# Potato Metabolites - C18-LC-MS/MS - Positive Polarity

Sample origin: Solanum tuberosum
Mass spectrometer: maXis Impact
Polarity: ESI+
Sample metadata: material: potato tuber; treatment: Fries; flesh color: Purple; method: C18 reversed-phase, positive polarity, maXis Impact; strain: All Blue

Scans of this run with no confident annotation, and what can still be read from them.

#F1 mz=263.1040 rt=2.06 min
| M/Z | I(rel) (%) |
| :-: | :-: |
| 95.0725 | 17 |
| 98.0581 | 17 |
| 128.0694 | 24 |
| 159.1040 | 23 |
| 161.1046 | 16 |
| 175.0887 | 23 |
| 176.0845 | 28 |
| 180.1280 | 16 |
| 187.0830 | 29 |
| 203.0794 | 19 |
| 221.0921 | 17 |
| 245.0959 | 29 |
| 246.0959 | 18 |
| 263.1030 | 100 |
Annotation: Best ion formula, uncertain: C13H15N2O4+. This scan alone may not settle the call.

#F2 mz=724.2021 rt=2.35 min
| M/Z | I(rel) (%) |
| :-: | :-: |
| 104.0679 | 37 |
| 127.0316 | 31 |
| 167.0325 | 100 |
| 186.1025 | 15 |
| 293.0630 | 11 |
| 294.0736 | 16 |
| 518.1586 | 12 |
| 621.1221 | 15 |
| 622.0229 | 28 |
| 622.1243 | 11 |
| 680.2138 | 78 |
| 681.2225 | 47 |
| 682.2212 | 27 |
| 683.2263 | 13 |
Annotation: Losses from the precursor: CO2 to 680.2138. No formula scored well. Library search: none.

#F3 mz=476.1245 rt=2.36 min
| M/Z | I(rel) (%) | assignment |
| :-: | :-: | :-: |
| 84.0433 | 10 | C4H6NO+ |
| 105.0319 | 9 |  |
| 117.9362 | 9 |  |
| 118.0441 | 8 |  |
| 133.9913 | 7 | C3H4NO3S+ |
| 135.0429 | 8 | C8H7O2+ |
| 139.0415 | 9 | C4H11O3S+ |
| 163.0394 | 100 | C9H7O3+ |
| 164.0434 | 19 |  |
| 222.0775 | 10 |  |
| 242.0786 | 9 |  |
| 288.1030 | 9 | C16H18NO2S+ |
| 311.0468 | 8 |  |
| 328.1331 | 8 |  |
Annotation: Best ion formula, uncertain: C19H26NO11S+. This scan alone may not settle the call. Estimated probability 0.55.

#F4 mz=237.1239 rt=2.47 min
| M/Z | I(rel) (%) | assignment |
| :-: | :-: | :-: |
| 118.0649 | 36 | C8H8N+ |
| 145.0729 | 48 |  |
| 146.0812 | 69 | C6H12NO3+ (loss of C6H5N) |
| 157.0769 | 17 | C10H9N2+ (loss of C2H8O3) |
| 159.0906 | 100 | C10H11N2+ (loss of C2H6O3) |
| 160.0920 | 17 |  |
| 162.1217 | 18 |  |
| 171.0912 | 23 | C11H11N2+ (loss of CH6O3) |
| 173.1078 | 62 | C11H13N2+ (loss of CH2O2 + H2O) |
| 189.1039 | 23 |  |
| 201.1024 | 55 | C12H13N2O+ (loss of 2 H2O) |
| 219.1129 | 33 | C12H15N2O2+ (loss of H2O) |
| 235.1040 | 21 |  |
| 237.1227 | 31 | precursor |
Annotation: C12H17N2O3+; most likely C12H16N2O3 as [M+H]+. No structure assigned. Estimated probability 0.76.

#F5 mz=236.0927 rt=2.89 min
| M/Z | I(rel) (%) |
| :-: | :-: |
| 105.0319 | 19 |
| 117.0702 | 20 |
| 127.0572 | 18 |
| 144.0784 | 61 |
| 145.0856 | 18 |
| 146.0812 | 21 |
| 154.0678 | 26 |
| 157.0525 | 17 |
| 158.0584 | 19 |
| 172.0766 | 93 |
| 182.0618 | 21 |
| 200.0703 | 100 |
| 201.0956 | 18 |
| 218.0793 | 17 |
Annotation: C12H14NO4+; most likely C12H13NO4 as [M+H]+. No structure assigned.

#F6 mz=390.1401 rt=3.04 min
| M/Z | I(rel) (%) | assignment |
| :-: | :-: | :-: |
| 105.0360 | 12 |  |
| 112.0410 | 10 |  |
| 123.0542 | 10 |  |
| 135.0419 | 12 |  |
| 139.0401 | 11 |  |
| 149.0212 | 23 |  |
| 163.0395 | 100 | C9H7O3+ |
| 178.1055 | 12 |  |
| 183.0296 | 10 | C8H7O5+ |
| 208.0893 | 13 | C15H12O+• |
| 237.9936 | 10 |  |
| 252.0921 | 9 |  |
| 337.1035 | 13 |  |
| 372.1953 | 12 |  |
Annotation: Best ion formula, uncertain: C16H24NO10+. Estimated probability 0.57.

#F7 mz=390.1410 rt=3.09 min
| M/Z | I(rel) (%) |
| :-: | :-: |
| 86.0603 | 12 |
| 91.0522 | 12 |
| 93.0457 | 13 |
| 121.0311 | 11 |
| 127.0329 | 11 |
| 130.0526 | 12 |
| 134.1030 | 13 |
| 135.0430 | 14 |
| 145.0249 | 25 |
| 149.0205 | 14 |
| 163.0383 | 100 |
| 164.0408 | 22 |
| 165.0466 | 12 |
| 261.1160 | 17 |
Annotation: The ion is C16H24NO10+. This scan alone may not settle the call.

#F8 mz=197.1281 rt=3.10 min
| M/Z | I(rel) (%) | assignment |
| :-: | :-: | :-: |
| 92.0548 | 11 |  |
| 103.0521 | 10 |  |
| 110.0630 | 10 |  |
| 118.0641 | 16 | C8H8N+ (loss of C2H9NO2) |
| 119.0736 | 39 | C8H9N+• |
| 121.0770 | 10 |  |
| 132.0793 | 35 |  |
| 134.0954 | 100 | C9H12N+ (loss of CH5NO2) |
| 134.1248 | 11 |  |
| 135.1006 | 11 |  |
| 138.0237 | 10 |  |
| 139.0511 | 11 | C6H7N2O2+ (loss of C4H10) |
| 161.1066 | 15 | C10H13N2+ (loss of 2 H2O) |
| 162.0550 | 16 |  |
Annotation: Best ion formula, uncertain: C10H17N2O2+. Estimated probability 0.83.

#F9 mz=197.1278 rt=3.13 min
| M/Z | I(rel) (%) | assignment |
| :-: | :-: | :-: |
| 93.0735 | 7 |  |
| 94.0605 | 7 |  |
| 108.0433 | 7 | C6H6NO+ (loss of C4H11NO) |
| 118.0655 | 27 | C8H8N+ (loss of C2H9NO2) |
| 119.0727 | 12 | C8H9N+• |
| 120.0784 | 6 |  |
| 132.0810 | 11 | C9H10N+ (loss of CH7NO2) |
| 133.0828 | 10 |  |
| 134.0957 | 100 | C9H12N+ (loss of CH5NO2) |
| 135.0986 | 10 |  |
| 136.0986 | 6 |  |
| 144.0759 | 6 |  |
| 161.1103 | 13 |  |
| 162.1024 | 6 |  |
Annotation: C10H17N2O2+; most likely C10H16N2O2 as [M+H]+. No structure assigned. Estimated probability 0.74.

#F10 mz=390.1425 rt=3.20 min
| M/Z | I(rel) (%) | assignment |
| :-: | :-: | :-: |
| 89.0371 | 7 |  |
| 93.0304 | 9 |  |
| 95.0473 | 7 |  |
| 108.0550 | 7 |  |
| 135.0467 | 12 |  |
| 137.0257 | 7 |  |
| 149.0205 | 9 |  |
| 163.0384 | 100 | C9H7O3+ |
| 164.0403 | 11 |  |
| 261.1233 | 7 |  |
| 319.1326 | 6 |  |
| 352.1480 | 6 |  |
| 371.1566 | 9 |  |
| 373.1401 | 6 |  |
Annotation: C16H24NO10+; most likely C16H20O10 as [M+NH4]+. No structure assigned. This scan alone may not settle the call. Estimated probability 0.74.

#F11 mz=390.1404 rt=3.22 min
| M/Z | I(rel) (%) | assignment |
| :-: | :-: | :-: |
| 93.0553 | 10 | C3H9O3+ |
| 107.0508 | 10 |  |
| 120.0478 | 10 |  |
| 135.0430 | 14 | C8H7O2+ |
| 140.9899 | 12 |  |
| 145.0346 | 14 |  |
| 149.0204 | 14 |  |
| 154.0349 | 11 | C3H8NO6+ |
| 163.0385 | 100 | C9H7O3+ |
| 164.0410 | 16 |  |
| 177.0641 | 11 |  |
| 204.0704 | 11 |  |
| 263.1035 | 23 |  |
| 329.1451 | 13 | C15H23NO7+• |
Annotation: C16H24NO10+; most likely C16H20O10 as [M+NH4]+. No structure assigned. This scan alone may not settle the call. Estimated probability 0.75.

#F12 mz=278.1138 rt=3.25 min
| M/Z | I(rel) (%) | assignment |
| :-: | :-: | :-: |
| 133.0423 | 14 |  |
| 133.0813 | 12 |  |
| 144.0706 | 12 |  |
| 145.0776 | 33 |  |
| 155.0603 | 34 | C10H7N2+ |
| 157.0652 | 43 | C11H9O+ |
| 161.0751 | 11 |  |
| 171.0805 | 33 | C12H11O+ |
| 172.0851 | 100 |  |
| 173.0656 | 12 |  |
| 173.0871 | 15 |  |
| 200.0812 | 68 | C11H10N3O+ (loss of C2H6O3) |
| 201.0808 | 21 |  |
| 232.1045 | 14 |  |
Annotation: C13H16N3O4+; most likely C13H15N3O4 as [M+H]+. No structure assigned. Estimated probability 0.82.
Candidates for C13H15N3O4 [M+H]+, with the chance of each: CC(=O)NC(C(=O)O)C(O)c1cc(C)c2[nH]ncc2c1 (in silico), p=0.09; CC(=O)NC(Cc1cc(C)c2[nH]ncc2c1O)C(=O)O (in silico), p=0.03; something else, p=0.88

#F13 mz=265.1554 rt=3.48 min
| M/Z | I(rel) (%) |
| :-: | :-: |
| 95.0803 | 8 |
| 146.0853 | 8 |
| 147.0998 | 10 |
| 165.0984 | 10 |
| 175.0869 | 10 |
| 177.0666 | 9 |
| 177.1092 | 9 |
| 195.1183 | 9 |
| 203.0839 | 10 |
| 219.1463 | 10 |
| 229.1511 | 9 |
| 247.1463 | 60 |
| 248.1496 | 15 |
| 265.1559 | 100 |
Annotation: Best ion formula, uncertain: C14H21N2O3+. This scan alone may not settle the call.

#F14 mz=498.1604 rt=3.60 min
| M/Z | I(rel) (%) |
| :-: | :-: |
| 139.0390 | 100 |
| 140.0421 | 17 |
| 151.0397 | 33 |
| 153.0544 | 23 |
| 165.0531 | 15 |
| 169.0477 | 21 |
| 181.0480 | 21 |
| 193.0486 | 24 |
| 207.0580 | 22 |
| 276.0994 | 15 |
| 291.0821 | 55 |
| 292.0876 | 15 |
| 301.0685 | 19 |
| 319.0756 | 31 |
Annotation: The ion is C22H28NO12+.

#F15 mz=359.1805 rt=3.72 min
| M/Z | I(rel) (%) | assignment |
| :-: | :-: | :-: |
| 134.0959 | 100 | C9H12N+ |
| 135.0983 | 11 |  |
| 136.1098 | 7 |  |
| 150.0904 | 9 | C9H12NO+ |
| 161.1065 | 12 | C10H13N2+ |
| 162.0903 | 16 | C10H12NO+ |
| 198.1096 | 16 |  |
| 216.1223 | 13 | C10H18NO4+ |
| 257.1297 | 10 | C15H17N2O2+ |
| 287.1344 | 8 |  |
| 305.1501 | 33 | C16H21N2O4+ (loss of 3 H2O) |
| 306.1506 | 7 |  |
| 323.1598 | 28 | C16H23N2O5+ (loss of 2 H2O) |
| 324.1637 | 7 |  |
Annotation: C16H27N2O7+; most likely C16H26N2O7 as [M+H]+. No structure assigned. Estimated probability 0.81.
Candidates for C16H26N2O7 [M+H]+, with the chance of each: O=Cc1ccc(CO)n1CCCCNCC(=O)C(O)C(O)C(O)CO (in silico), p=0.15; something else, p=0.85

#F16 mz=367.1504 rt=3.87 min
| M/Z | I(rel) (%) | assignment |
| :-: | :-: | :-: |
| 118.0624 | 23 |  |
| 144.0813 | 35 | C10H10N+ |
| 146.0602 | 63 | C9H8NO+ |
| 147.0658 | 23 |  |
| 156.0804 | 33 | C11H10N+ |
| 168.0813 | 28 | C12H10N+ |
| 183.0919 | 43 | C12H11N2+ |
| 188.0697 | 100 | C11H10NO2+ |
| 196.1093 | 58 | C11H16O3+• |
| 215.0806 | 25 | C12H11N2O2+ |
| 229.0960 | 57 | C13H13N2O2+ |
| 270.1016 | 27 | C15H14N2O3+• |
| 271.1086 | 34 | C15H15N2O3+ (loss of C2H8O4) |
| 349.1492 | 23 |  |
Annotation: C17H23N2O7+; most likely C17H22N2O7 as [M+H]+. No structure assigned. Estimated probability 0.83.
Candidates for C17H22N2O7 [M+H]+, with the chance of each: 1-beta-D-Glucopyranosyl-L-tryptophan, NC(Cc1cn(C2OC(CO)C(O)C(O)C2O)c2ccccc12)C(=O)O, p=0.35; something else, p=0.65

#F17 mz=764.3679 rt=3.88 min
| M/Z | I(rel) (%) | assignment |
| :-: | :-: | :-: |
| 129.1020 | 65 | C6H13N2O+ |
| 195.1142 | 29 |  |
| 258.1445 | 49 |  |
| 289.1831 | 43 |  |
| 329.1856 | 22 | C19H25N2O3+ |
| 401.2010 | 31 |  |
| 418.2271 | 28 |  |
| 472.2387 | 51 |  |
| 561.2875 | 100 | C23H41N6O10+ |
| 562.2894 | 31 |  |
| 586.2711 | 24 |  |
| 746.3537 | 59 | C31H52N7O14+ (loss of H2O) |
| 747.3505 | 23 |  |
| 764.3638 | 79 | precursor |
Annotation: Tentatively CC(=O)NC1C(O)OC(CO)C(O)C1OC(C)C(=O)NC(C)C(=O)NC(CCC(=O)NC(CCCCN)C(=O)NC(C)C(=O)NC(C)C(=O)O)C(=O)O or a related isomer (C31H53N7O15, [M+H]+). Estimated probability 0.52.
Candidates for C31H53N7O15 [M+H]+, with the chance of each: CC(=O)NC1C(O)OC(CO)C(O)C1OC(C)C(=O)NC(C)C(=O)NC(CCC(=O)NC(CCCCN)C(=O)NC(C)C(=O)NC(C)C(=O)O)C(=O)O, p=0.50; something else, p=0.50

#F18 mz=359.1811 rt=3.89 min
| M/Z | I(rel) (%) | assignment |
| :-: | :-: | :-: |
| 134.0963 | 100 | C9H12N+ |
| 135.0971 | 30 |  |
| 137.0610 | 40 |  |
| 161.1073 | 18 | C10H13N2+ |
| 162.0903 | 50 | C10H12NO+ |
| 164.1016 | 28 |  |
| 188.0698 | 19 | C11H10NO2+ |
| 216.1235 | 18 | C10H18NO4+ |
| 257.1294 | 27 | C15H17N2O2+ |
| 305.1499 | 37 | C16H21N2O4+ (loss of 3 H2O) |
| 322.1259 | 26 |  |
| 323.1565 | 21 |  |
| 341.1767 | 18 |  |
| 359.1769 | 18 |  |
Annotation: C16H27N2O7+; most likely C16H26N2O7 as [M+H]+. No structure assigned. This scan alone may not settle the call. Estimated probability 0.76.
Candidates for C16H26N2O7 [M+H]+, with the chance of each: O=Cc1ccc(CO)n1CCCCNCC(=O)C(O)C(O)C(O)CO (in silico), p=0.12; something else, p=0.88

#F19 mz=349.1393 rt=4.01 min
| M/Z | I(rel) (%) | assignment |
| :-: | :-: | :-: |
| 110.0730 | 22 |  |
| 130.0656 | 50 | C9H8N+ |
| 144.0793 | 64 | C10H10N+ |
| 146.0583 | 100 |  |
| 156.0814 | 41 | C11H10N+ |
| 169.0571 | 26 |  |
| 183.0904 | 37 | C12H11N2+ |
| 188.0691 | 90 | C11H10NO2+ |
| 217.0959 | 26 | C12H13N2O2+ |
| 229.0939 | 30 | C10H15NO5+• |
| 233.1172 | 24 | C14H17O3+ |
| 258.1127 | 43 | C15H16NO3+ (loss of C2H5NO3) |
| 331.1292 | 38 | C17H19N2O5+ (loss of H2O) |
| 347.1741 | 29 |  |
Annotation: C17H21N2O6+; most likely C17H20N2O6 as [M+H]+. No structure assigned. Estimated probability 0.84.
Candidates, with the chance of each: O=C(O)CCCC(NC(Cc1c[nH]c2ccccc12)C(=O)O)C(=O)O as [M+H]+, p=0.22; CC(=O)OC(C)C(NC(Cc1c[nH]c2ccccc12)C(=O)O)C(=O)O as [M+H]+, p=0.05; Tryptophan 2-C-mannoside, NC(Cc1c(C2OC(CO)C(O)C(O)C2O)[nH]c2ccccc12)C(=O)O as [M+H-H2O]+, p=0.03; something else, p=0.70

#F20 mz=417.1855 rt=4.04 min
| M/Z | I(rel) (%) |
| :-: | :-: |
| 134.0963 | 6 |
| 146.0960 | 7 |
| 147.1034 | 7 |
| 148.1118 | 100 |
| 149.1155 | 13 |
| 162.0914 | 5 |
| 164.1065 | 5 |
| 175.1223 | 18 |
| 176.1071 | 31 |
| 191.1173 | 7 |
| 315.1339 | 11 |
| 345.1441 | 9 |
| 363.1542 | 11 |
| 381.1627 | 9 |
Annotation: Losses from the precursor: 3 H2O to 363.1542. Small ions: 148.1118 C10H14N+, 146.0960 C10H12N+, 134.0963 C9H12N+. Formula candidates: C22H29N2O4S+, score 0.12; C18H29N2O9+, score 0.10. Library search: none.

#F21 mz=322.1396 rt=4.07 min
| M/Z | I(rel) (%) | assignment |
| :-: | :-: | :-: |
| 146.0689 | 22 |  |
| 176.0820 | 23 | C9H10N3O+ |
| 177.0568 | 30 | C13H7N+• |
| 204.0938 | 39 |  |
| 214.1006 | 26 |  |
| 215.1053 | 33 |  |
| 216.1122 | 63 | C12H14N3O+ |
| 232.1069 | 82 | C12H14N3O2+ (loss of C3H6O3) |
| 234.1245 | 31 | C12H16N3O2+ (loss of C3H4O3) |
| 244.1104 | 77 |  |
| 258.1190 | 47 | C11H18N2O5+• |
| 262.1189 | 100 | C13H16N3O3+ (loss of C2H4O2) |
| 276.1276 | 22 |  |
| 304.1297 | 23 | C15H18N3O4+ (loss of H2O) |
Annotation: C15H20N3O5+; most likely C15H19N3O5 as [M+H]+. No structure assigned. Estimated probability 0.83.

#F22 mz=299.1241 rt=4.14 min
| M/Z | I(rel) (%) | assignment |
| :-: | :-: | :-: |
| 136.0610 | 31 | C4H10NO4+ |
| 148.0743 | 21 | C9H10NO+ |
| 150.0528 | 16 |  |
| 150.0911 | 35 | C9H12NO+ |
| 160.0753 | 15 | C10H10NO+ |
| 166.0868 | 22 | C9H12NO2+ |
| 174.0901 | 16 | C11H12NO+ |
| 178.0855 | 42 | C10H12NO2+ |
| 194.0802 | 100 | C10H12NO3+ |
| 221.0891 | 16 |  |
| 222.0759 | 44 | C11H12NO4+ (loss of C2H7NO2) |
| 236.0941 | 17 |  |
| 246.0772 | 21 | C13H12NO4+ (loss of 2 H2O + NH3) |
| 264.0885 | 20 |  |
Annotation: Best ion formula, uncertain: C13H19N2O6+. Estimated probability 0.81.

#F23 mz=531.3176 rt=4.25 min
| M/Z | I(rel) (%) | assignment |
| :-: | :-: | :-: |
| 123.0429 | 5 |  |
| 165.0538 | 7 | C9H9O3+ from *C(=O)CCc1ccc(O)c(O)c1 |
| 222.1124 | 100 | C12H16NO3+ from *CCCNC(=O)CCc1ccc(O)c(O)c1 |
| 223.1157 | 14 |  |
| 293.1864 | 79 | C16H25N2O3+ from *CCCCNCCCNC(=O)CCc1ccc(O)c(O)c1 |
| 294.1889 | 16 |  |
| 531.3156 | 16 | precursor |
Annotation: Likely Kukoamine A, O=C(CCc1ccc(O)c(O)c1)NCCCNCCCCNCCCNC(=O)CCc1ccc(O)c(O)c1 (C28H42N4O6, [M+H]+). Estimated probability 0.80.
Candidates for C28H42N4O6 [M+H]+, with the chance of each: Kukoamine A, O=C(CCc1ccc(O)c(O)c1)NCCCNCCCCNCCCNC(=O)CCc1ccc(O)c(O)c1, p=0.80; Kukoamine B, NCCCN(CCCCNCCCNC(=O)CCc1ccc(O)c(O)c1)C(=O)CCc1ccc(O)c(O)c1, p=0.14; something else, p=0.06

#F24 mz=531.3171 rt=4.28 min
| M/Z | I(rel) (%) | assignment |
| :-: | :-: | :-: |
| 163.0367 | 6 |  |
| 165.0533 | 7 |  |
| 220.0969 | 5 | C12H14NO3+ |
| 222.1122 | 100 | C12H16NO3+ from *CCCNC(=O)CCc1ccc(O)c(O)c1 |
| 223.1156 | 15 |  |
| 291.1699 | 6 | C16H23N2O3+ |
| 293.1858 | 92 | C16H25N2O3+ from *CCCCNCCCNC(=O)CCc1ccc(O)c(O)c1 |
| 294.1882 | 25 |  |
| 529.2935 | 6 |  |
| 531.3197 | 22 | precursor |
Annotation: Likely Kukoamine A, O=C(CCc1ccc(O)c(O)c1)NCCCNCCCCNCCCNC(=O)CCc1ccc(O)c(O)c1 (C28H42N4O6, [M+H]+). Estimated probability 0.80.
Candidates for C28H42N4O6 [M+H]+, with the chance of each: Kukoamine A, O=C(CCc1ccc(O)c(O)c1)NCCCNCCCCNCCCNC(=O)CCc1ccc(O)c(O)c1, p=0.80; Kukoamine B, NCCCN(CCCCNCCCNC(=O)CCc1ccc(O)c(O)c1)C(=O)CCc1ccc(O)c(O)c1, p=0.14; something else, p=0.06

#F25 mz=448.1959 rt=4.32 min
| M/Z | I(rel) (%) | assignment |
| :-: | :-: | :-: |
| 132.0440 | 5 | C8H6NO+ |
| 230.0923 | 6 | C12H12N3O2+ |
| 259.1196 | 100 | C13H15N4O2+ |
| 260.1219 | 17 |  |
| 284.1146 | 30 |  |
| 285.1171 | 6 |  |
| 301.1407 | 11 |  |
| 302.1256 | 25 | C14H16N5O3+ |
| 303.1266 | 4 |  |
| 406.1718 | 20 | C18H24N5O6+ (loss of CH2N2) |
| 407.1748 | 6 |  |
| 448.1938 | 28 | precursor |
Annotation: Tentatively NC1=NC2NCC(CNc3ccc(C(=O)NC(CCC(=O)O)C(=O)O)cc3)NC2C(=O)N1 (C19H25N7O6, [M+H]+). Likely class: Carboxylic acids and derivatives. Estimated probability 0.58.
Candidates for C19H25N7O6 [M+H]+, with the chance of each: NC1=NC2NCC(CNc3ccc(C(=O)NC(CCC(=O)O)C(=O)O)cc3)NC2C(=O)N1, p=0.58; something else, p=0.42

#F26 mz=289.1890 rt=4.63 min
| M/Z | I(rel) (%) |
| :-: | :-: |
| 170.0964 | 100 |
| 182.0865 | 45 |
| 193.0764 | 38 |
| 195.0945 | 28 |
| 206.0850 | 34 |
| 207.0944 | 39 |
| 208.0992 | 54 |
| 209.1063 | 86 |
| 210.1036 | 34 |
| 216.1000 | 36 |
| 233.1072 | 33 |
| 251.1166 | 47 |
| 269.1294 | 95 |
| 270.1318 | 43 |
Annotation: Small ions: 170.0964 C12H12N+. No formula scored well. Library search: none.

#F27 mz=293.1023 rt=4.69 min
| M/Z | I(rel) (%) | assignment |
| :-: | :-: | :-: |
| 91.0553 | 8 | C7H7+ |
| 106.0645 | 8 |  |
| 112.1098 | 12 |  |
| 119.0491 | 39 | C8H7O+ |
| 120.0535 | 9 |  |
| 123.0438 | 30 | C7H7O2+ |
| 127.0453 | 6 |  |
| 147.0437 | 100 | C9H7O2+ |
| 148.0437 | 9 |  |
| 149.1025 | 8 |  |
| 165.0560 | 11 |  |
| 168.0975 | 7 |  |
| 193.0961 | 7 |  |
| 222.1096 | 14 |  |
Annotation: C15H17O6+; most likely C15H16O6 as [M+H]+. No structure assigned. Estimated probability 0.78.

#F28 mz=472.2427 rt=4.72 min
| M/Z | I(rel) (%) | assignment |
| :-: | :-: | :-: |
| 123.0428 | 10 |  |
| 147.0430 | 10 | C9H7O2+ |
| 163.0388 | 52 | C9H7O3+ |
| 164.0417 | 4 |  |
| 165.0541 | 9 | C9H9O3+ |
| 222.1124 | 100 | C12H16NO3+ |
| 223.1147 | 14 |  |
| 234.1125 | 14 | C13H16NO3+ |
| 239.1403 | 6 | C12H19N2O3+ |
| 293.1874 | 14 |  |
| 310.2132 | 15 | C16H28N3O3+ |
| 472.2434 | 34 | precursor |
Annotation: Tentatively O=C(C=Cc1ccc(O)c(O)c1)NCCCCNCCCNC(=O)CCc1ccc(O)c(O)c1 (C25H33N3O6, [M+H]+). Estimated probability 0.61.
Candidates for C25H33N3O6 [M+H]+, with the chance of each: O=C(C=Cc1ccc(O)c(O)c1)NCCCCNCCCNC(=O)CCc1ccc(O)c(O)c1, p=0.61; something else, p=0.39

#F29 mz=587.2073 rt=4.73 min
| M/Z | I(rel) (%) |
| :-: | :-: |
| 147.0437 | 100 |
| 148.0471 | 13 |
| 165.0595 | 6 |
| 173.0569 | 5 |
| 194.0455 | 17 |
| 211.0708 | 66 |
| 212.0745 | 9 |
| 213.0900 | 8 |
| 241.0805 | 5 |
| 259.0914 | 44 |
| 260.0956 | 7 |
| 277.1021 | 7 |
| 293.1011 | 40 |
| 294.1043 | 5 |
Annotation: Formula candidates: C25H35N2O14+, score 0.26. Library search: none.
